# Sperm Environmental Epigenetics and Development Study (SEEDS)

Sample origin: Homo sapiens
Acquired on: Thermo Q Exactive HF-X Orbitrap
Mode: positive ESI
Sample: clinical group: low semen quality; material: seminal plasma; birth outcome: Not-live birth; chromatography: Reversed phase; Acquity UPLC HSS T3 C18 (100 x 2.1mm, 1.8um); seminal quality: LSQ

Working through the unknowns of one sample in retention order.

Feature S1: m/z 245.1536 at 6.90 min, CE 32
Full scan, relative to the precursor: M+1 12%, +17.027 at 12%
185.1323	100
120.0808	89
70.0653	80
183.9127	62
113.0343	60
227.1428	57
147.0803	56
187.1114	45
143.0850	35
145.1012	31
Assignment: Mass differences fit H2O to 227.1428, C2H4O2 to 185.1323. Small ions: 145.1012 C11H13+, 70.0653 C4H8N+. Often a marker: 70.0653 (proline immonium); isomers are possible. No formula scored well. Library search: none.

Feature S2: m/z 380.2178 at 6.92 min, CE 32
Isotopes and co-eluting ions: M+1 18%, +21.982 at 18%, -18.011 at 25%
120.0810	100	C8H10N+
233.1649	66	C14H21N2O+ (loss of C5H9NO4)
86.0964	59	C5H12N+
261.1584	26
110.0716	18	C5H8N3+
249.1236	15	C13H17N2O3+ (loss of C6H13NO2)
267.1350	11	C13H19N2O4+ (loss of C6H11NO)
130.0505	9	C5H8NO3+
84.0445	8	C4H6NO+
84.0804	8	C5H10N+
Assignment: Ion C19H30N3O5+, likely [M+H]+ of C19H29N3O5; structure open.
Candidates for C19H29N3O5 [M+H]+, with the chance of each: Leu-Phe-Thr, CC(C)CC(N)C(=O)NC(Cc1ccccc1)C(=O)NC(C(=O)O)C(C)O: 23% | something else: 77%

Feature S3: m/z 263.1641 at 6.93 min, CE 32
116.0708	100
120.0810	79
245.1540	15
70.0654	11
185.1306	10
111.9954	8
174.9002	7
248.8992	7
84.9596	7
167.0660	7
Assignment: Small ions: 70.0654 C4H8N+. No formula scored well. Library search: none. The spectrum may be mixed.

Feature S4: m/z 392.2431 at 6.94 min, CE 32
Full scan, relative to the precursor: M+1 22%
392.2431	100	C22H34NO5+ (precursor)
152.1074	12	C9H14NO+
110.0713	7
138.0913	6	C8H12NO+
149.0238	4	C8H5O3+
86.0964	3	C5H12N+
70.0648	3	C4H8N+
136.0863	3
84.0805	2	C5H10N+
334.2025	2	C19H28NO4+ (loss of C3H6O)
Assignment: Best ion formula, uncertain: C22H34NO5+.

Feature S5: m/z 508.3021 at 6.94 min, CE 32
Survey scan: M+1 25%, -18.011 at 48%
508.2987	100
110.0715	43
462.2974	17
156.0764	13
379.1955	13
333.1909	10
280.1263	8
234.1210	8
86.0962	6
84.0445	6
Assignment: Mass differences fit CH2O2 to 462.2974. Tentative formulas, best first: C26H42N3O7+ 0.67. Top candidate: [M+H]+ of C26H41N3O7. Under C26H42N3O7+: fragments: 462.2974 C25H40N3O5+, 333.1909 C16H29O7+, 156.0764 C6H10N3O2+, 110.0715 C5H8N3+, 86.0962 C5H12N+, 84.0445 C4H6NO+. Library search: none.

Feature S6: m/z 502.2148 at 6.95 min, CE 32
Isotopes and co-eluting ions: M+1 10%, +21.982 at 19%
227.1395	100	C11H19N2O3+
86.0965	78	C5H12N+
271.1290	68	C12H19N2O5+
204.0982	46	C7H14N3O4+
110.0716	40	C5H8N3+
112.1119	39	C7H14N+
255.1344	31	C12H19N2O4+
187.0719	27	C7H11N2O4+
72.0809	27	C4H10N+
253.1181	25	C12H17N2O4+
Assignment: Ion C20H32N5O10+, likely [M+H]+ of C20H31N5O10; structure open.

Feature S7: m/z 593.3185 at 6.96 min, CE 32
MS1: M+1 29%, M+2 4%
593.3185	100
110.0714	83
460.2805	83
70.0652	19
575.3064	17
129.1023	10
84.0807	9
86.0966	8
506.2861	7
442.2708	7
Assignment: Tentative formulas, best first: C29H45N4O9+ 0.63. Top candidate: [M+H]+ of C29H44N4O9. Under C29H45N4O9+: assigned ions: 575.3064 C29H43N4O8+, 506.2861 C26H40N3O7+, 460.2805 C25H38N3O5+, 442.2708 C25H36N3O4+, 129.1023 C6H13N2O+, 110.0714 C5H8N3+, 86.0966 C5H12N+, 84.0807 C5H10N+, 70.0652 C4H8N+. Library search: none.

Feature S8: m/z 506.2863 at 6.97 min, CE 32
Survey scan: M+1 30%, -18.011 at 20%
506.2863	100	C26H40N3O7+ (precursor)
110.0714	58	C5H8N3+
156.0769	36	C6H10N3O2+
460.2824	10	C25H38N3O5+ (loss of CH2O2)
95.0606	4	C5H7N2+
488.2742	3	C26H38N3O6+ (loss of H2O)
83.0606	3	C4H7N2+
112.0876	2	C5H10N3+
201.1257	2
442.2693	2
Assignment: Ion C26H40N3O7+, likely [M+H]+ of C26H39N3O7; structure open.

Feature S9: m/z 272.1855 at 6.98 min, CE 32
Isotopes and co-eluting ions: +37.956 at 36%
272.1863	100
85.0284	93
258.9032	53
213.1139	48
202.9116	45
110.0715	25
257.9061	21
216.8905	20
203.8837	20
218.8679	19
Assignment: Ion formula C14H26NO4+; adduct and structure open. This scan alone may not settle the call.

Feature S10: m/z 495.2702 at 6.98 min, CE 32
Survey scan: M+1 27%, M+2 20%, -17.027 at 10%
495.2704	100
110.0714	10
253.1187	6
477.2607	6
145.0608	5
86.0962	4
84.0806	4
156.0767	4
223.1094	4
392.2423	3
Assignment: Mass differences fit H2O to 477.2607. Small ions: 156.0767 C6H10N3O2+, 145.0608 C5H9N2O3+, 110.0714 C5H8N3+, 86.0962 C5H12N+, 84.0806 C5H10N+. Often a marker: 110.0714 (histidine immonium), 86.0962 (leucine or isoleucine immonium), 84.0806 (lysine or pipecolate immonium); isomers are possible. No formula scored well. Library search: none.

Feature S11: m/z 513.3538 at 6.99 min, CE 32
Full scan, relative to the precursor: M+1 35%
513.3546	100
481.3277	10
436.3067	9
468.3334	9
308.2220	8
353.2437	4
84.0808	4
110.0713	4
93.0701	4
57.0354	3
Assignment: Mass differences fit CH4O to 481.3277, CH3NO to 468.3334. Tentative formulas, best first: C27H49N2O7+ 0.60. Under C27H49N2O7+: main product ions: 481.3277 C26H45N2O6+, 468.3334 C26H46NO6+, 436.3067 C25H42NO5+, 353.2437 C19H33N2O4+, 308.2220 C18H30NO3+, 93.0701 C7H9+, 84.0808 C5H10N+. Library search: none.

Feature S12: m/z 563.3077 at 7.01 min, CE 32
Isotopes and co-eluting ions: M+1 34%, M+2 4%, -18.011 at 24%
563.3082	100	C28H43N4O8+ (precursor)
545.2975	92	C28H41N4O7+ (loss of H2O)
488.2758	45	C26H38N3O6+ (loss of C2H5NO2)
110.0715	36	C5H8N3+
442.2707	26	C25H36N3O4+ (loss of C3H7NO4)
156.0769	22	C6H10N3O2+
527.2858	20	C28H39N4O6+ (loss of 2 H2O)
213.0971	15	C7H17O7+
195.0871	13
81.0699	8	C6H9+
Assignment: Best ion formula, uncertain: C28H43N4O8+.

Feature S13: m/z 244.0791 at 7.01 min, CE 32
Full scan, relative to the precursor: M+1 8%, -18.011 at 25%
244.0789	100	C8H15NNaO6+ (precursor)
226.0692	14	C8H13NNaO5+ (loss of H2O)
185.9084	2
61.0160	2
143.0322	2	C4H8NaO4+ (loss of C4H7NO2)
221.8895	1
Assignment: Ion C8H15NNaO6+, likely [M+Na]+ of C8H15NO6; structure open.
Candidates for C8H15NO6 [M+Na]+, with the chance of each: N-Acetyl-D-Mannosamine, CC(=O)NC(C=O)C(O)C(O)C(O)CO: 36% | something else: 64%

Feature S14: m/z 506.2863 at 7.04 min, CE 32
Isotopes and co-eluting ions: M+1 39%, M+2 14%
506.2865	100	C26H40N3O7+ (precursor)
110.0714	44	C5H8N3+
488.2752	28	C26H38N3O6+ (loss of H2O)
156.0768	22	C6H10N3O2+
460.2803	11	C25H38N3O5+ (loss of CH2O2)
442.2723	9
86.0964	4	C5H12N+
84.0445	4	C4H6NO+
95.0605	4	C5H7N2+
83.0604	3	C4H7N2+
Assignment: Ion C26H40N3O7+, likely [M+H]+ of C26H39N3O7; structure open.

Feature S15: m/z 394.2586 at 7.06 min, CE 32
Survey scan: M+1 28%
394.2594	100	C22H36NO5+ (precursor)
152.1071	13	C9H14NO+
138.0912	7	C8H12NO+
372.2199	6
110.0714	5
376.2461	4
136.0875	3	C9H12O+•
139.0996	3
95.0602	2
264.1602	2	C15H22NO3+ (loss of C7H14O2)
Assignment: Best ion formula, uncertain: C22H36NO5+.

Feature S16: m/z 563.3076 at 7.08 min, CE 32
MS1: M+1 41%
563.3078	100	C28H43N4O8+ (precursor)
110.0715	69	C5H8N3+
545.2977	58	C28H41N4O7+ (loss of H2O)
72.0809	58	C4H10N+
442.2701	55	C25H36N3O4+ (loss of C3H7NO4)
156.0771	22	C6H10N3O2+
86.0965	20	C5H12N+
212.1400	19	C10H18N3O2+
460.2826	14
84.0446	14	C4H6NO+
Assignment: Best ion formula, uncertain: C28H43N4O8+.

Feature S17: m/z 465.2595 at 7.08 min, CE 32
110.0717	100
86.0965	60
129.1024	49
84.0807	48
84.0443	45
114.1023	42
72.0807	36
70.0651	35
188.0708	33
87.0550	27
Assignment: Small ions: 129.1024 C6H13N2O+, 114.1023 C5H12N3+, 110.0717 C5H8N3+, 87.0550 C3H7N2O+, 86.0965 C5H12N+, 84.0807 C5H10N+, 84.0443 C4H6NO+, 72.0807 C4H10N+, 70.0651 C4H8N+. Often a marker: 110.0717 (histidine immonium), 86.0965 (leucine or isoleucine immonium), 84.0807 (lysine or pipecolate immonium); isomers are possible. No formula scored well. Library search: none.

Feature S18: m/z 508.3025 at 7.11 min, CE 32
508.3025	100	C26H42N3O7+ (precursor)
110.0715	69	C5H8N3+
156.0770	45	C6H10N3O2+
120.0809	19	C8H10N+
84.0445	12	C4H6NO+
70.0652	11	C4H8N+
129.1026	11	C6H13N2O+
84.0807	10	C5H10N+
86.0965	8	C5H12N+
188.0708	8	C11H10NO2+
Assignment: Best ion formula, uncertain: C26H42N3O7+. The spectrum may be mixed.

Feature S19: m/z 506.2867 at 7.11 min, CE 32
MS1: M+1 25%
506.2864	100	C26H40N3O7+ (precursor)
156.0771	70	C6H10N3O2+
110.0715	70	C5H8N3+
488.2735	12
222.1597	10	C12H20N3O+
460.2798	9	C25H38N3O5+ (loss of CH2O2)
266.1503	8	C13H20N3O3+
86.0963	8	C5H12N+
217.1225	7	C14H17O2+
95.0609	6	C5H7N2+
Assignment: Ion C26H40N3O7+, likely [M+H]+ of C26H39N3O7; structure open.

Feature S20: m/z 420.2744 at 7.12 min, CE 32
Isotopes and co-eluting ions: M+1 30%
402.2628	100	C24H36NO4+ (loss of H2O)
70.0654	69	C4H8N+
110.0716	52
84.0446	23	C4H6NO+
188.1066	22	C12H14NO+
198.1492	22	C11H20NO2+
129.1028	20
84.0809	20	C5H10N+
384.2530	19	C24H34NO3+ (loss of 2 H2O)
86.0968	18	C5H12N+
Assignment: Best ion formula, uncertain: C24H38NO5+.

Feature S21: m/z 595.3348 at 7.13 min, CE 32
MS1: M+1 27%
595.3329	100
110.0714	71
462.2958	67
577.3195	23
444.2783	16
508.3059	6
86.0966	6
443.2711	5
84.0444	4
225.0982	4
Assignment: Small ions: 110.0714 C5H8N3+, 86.0966 C5H12N+, 84.0444 C4H6NO+. Often a marker: 110.0714 (histidine immonium); isomers are possible. No formula scored well. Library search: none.

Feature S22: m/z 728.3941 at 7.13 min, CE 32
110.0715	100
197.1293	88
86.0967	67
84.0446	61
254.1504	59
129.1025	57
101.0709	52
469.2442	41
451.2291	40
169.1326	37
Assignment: Small ions: 129.1025 C6H13N2O+, 110.0715 C5H8N3+, 101.0709 C4H9N2O+, 86.0967 C5H12N+, 84.0446 C4H6NO+. Often a marker: 110.0715 (histidine immonium), 86.0967 (leucine or isoleucine immonium), 84.0446 (glutamate or glutamine fragment); isomers are possible. No formula scored well. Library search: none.

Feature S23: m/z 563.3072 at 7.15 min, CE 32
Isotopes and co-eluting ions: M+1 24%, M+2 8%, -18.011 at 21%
110.0714	100	C5H8N3+
545.2980	95	C28H41N4O7+ (loss of H2O)
563.3086	56	C28H43N4O8+ (precursor)
156.0769	41	C6H10N3O2+
442.2715	27	C25H36N3O4+ (loss of C3H7NO4)
213.0981	24	C8H13N4O3+
239.1124	24	C9H19O7+
86.0963	23	C5H12N+
201.1236	19	C9H17N2O3+
223.0811	18	C8H15O7+
Assignment: Best ion formula, uncertain: C28H43N4O8+.

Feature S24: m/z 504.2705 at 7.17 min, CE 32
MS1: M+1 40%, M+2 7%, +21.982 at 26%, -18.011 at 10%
504.2708	100	C26H38N3O7+ (precursor)
110.0714	89	C5H8N3+
486.2597	84	C26H36N3O6+ (loss of H2O)
156.0763	36	C6H10N3O2+
86.0965	25	C5H12N+
201.1233	24	C9H17N2O3+
440.2551	21	C25H34N3O4+ (loss of CH2O2 + H2O)
84.0809	18	C5H10N+
129.1027	13	C6H13N2O+
84.0443	13	C4H6NO+
Assignment: Ion C26H38N3O7+, likely [M+H]+ of C26H37N3O7; structure open.

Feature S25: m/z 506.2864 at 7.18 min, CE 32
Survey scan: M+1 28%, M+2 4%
506.2862	100	C26H40N3O7+ (precursor)
110.0714	32	C5H8N3+
460.2806	17	C25H38N3O5+ (loss of CH2O2)
156.0768	12	C6H10N3O2+
95.0603	3	C5H7N2+
442.2697	3	C25H36N3O4+ (loss of CH2O2 + H2O)
488.2750	3	C26H38N3O6+ (loss of H2O)
112.0870	2	C5H10N3+
83.0603	2	C4H7N2+
462.2939	2
Assignment: Ion C26H40N3O7+, likely [M+H]+ of C26H39N3O7; structure open.

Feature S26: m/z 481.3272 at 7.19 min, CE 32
481.3283	100	C26H45N2O6+ (precursor)
110.0715	22
436.3063	21	C25H42NO5+ (loss of CH3NO)
84.0808	18	C5H10N+
463.3185	11	C26H43N2O5+ (loss of H2O)
129.1024	9	C6H13N2O+
86.0965	8	C5H12N+
156.0770	6
418.2940	6	C25H40NO4+ (loss of CH5NO2)
352.2473	4	C20H34NO4+ (loss of C6H11NO2)
Assignment: Best ion formula, uncertain: C26H45N2O6+. The spectrum may be mixed.

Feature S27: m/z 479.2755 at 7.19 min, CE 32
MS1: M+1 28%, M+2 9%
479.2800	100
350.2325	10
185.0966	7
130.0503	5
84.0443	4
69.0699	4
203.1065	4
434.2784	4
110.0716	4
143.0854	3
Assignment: Mass differences fit C5H7NO3 to 350.2325. Small ions: 143.0854 C11H11+, 130.0503 C5H8NO3+, 110.0716 C5H8N3+, 84.0443 C4H6NO+, 69.0699 C5H9+. Often a marker: 110.0716 (histidine immonium), 84.0443 (glutamate or glutamine fragment); isomers are possible. No formula scored well. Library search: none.

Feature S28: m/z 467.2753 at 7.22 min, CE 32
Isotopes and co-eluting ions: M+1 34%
467.2751	100	C24H39N2O7+ (precursor)
386.2330	5	C23H32NO4+ (loss of CH7NO3)
404.2455	5
449.2595	4
110.0711	4
87.0551	3	C3H7N2O+
352.2480	3	C20H34NO4+ (loss of C4H5NO3)
450.2486	3	C24H36NO7+ (loss of NH3)
234.1492	3	C14H20NO2+
422.2586	3
Assignment: Best ion formula, uncertain: C24H39N2O7+.

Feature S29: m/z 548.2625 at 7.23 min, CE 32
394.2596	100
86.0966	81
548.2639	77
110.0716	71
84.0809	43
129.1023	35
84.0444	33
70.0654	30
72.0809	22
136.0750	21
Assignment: Small ions: 129.1023 C6H13N2O+, 110.0716 C5H8N3+, 86.0966 C5H12N+, 84.0809 C5H10N+, 84.0444 C4H6NO+, 72.0809 C4H10N+, 70.0654 C4H8N+. Often a marker: 110.0716 (histidine immonium), 86.0966 (leucine or isoleucine immonium), 84.0809 (lysine or pipecolate immonium); isomers are possible. No formula scored well. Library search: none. The spectrum may be mixed.

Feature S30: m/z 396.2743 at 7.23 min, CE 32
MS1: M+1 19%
396.2764	100	C22H38NO5+ (precursor)
378.2642	6	C22H36NO4+ (loss of H2O)
387.2082	5
266.1738	4
152.1071	2	C9H14NO+
70.0654	2	C4H8N+
387.7145	2
138.0916	1	C8H12NO+
280.1823	1	C20H24O+•
153.1147	1
Assignment: Best ion formula, uncertain: C22H38NO5+.

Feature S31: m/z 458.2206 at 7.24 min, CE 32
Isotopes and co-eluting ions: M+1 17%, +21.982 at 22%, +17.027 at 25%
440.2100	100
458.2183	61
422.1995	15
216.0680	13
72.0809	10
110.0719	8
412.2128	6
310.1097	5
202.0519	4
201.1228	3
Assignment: Mass differences fit H2O to 440.2100, 2 H2O to 422.1995. Small ions: 72.0809 C4H10N+. No formula scored well. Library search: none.

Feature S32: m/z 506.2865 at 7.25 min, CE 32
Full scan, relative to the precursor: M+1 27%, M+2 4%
488.2756	100	C26H38N3O6+ (loss of H2O)
506.2868	92	C26H40N3O7+ (precursor)
110.0715	35	C5H8N3+
442.2699	28	C25H36N3O4+ (loss of CH2O2 + H2O)
156.0769	21	C6H10N3O2+
425.2431	8	C25H33N2O4+ (loss of CH7NO3)
460.2798	6	C25H38N3O5+ (loss of CH2O2)
136.0887	6
81.0698	5	C6H9+
424.2585	4	C25H34N3O3+ (loss of CH6O4)
Assignment: Ion C26H40N3O7+, likely [M+H]+ of C26H39N3O7; structure open.

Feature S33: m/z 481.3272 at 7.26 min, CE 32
436.3073	100	C25H42NO5+ (loss of CH3NO)
352.2413	69	C24H32O2+•
110.0713	68
84.0809	41	C5H10N+
69.0700	35	C5H9+
84.0443	35	C4H6NO+
185.0962	31	C13H13O+
186.0980	31
464.2593	30
463.2780	30
Assignment: Best ion formula, uncertain: C26H45N2O6+. This scan alone may not settle the call. The spectrum may be mixed.

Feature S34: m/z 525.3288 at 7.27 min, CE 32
525.3271	100	C26H45N4O7+ (precursor)
110.0712	28	C5H8N3+
84.0445	23	C4H6NO+
507.3180	19	C26H43N4O6+ (loss of H2O)
70.0652	19	C4H8N+
86.0966	19	C5H12N+
175.1182	12	C6H15N4O2+
129.1029	10	C6H13N2O+
84.0809	10	C5H10N+
158.0928	10	C6H12N3O2+
Assignment: Ion C26H45N4O7+, likely [M+H]+ of C26H44N4O7; structure open. This scan alone may not settle the call. The spectrum may be mixed.
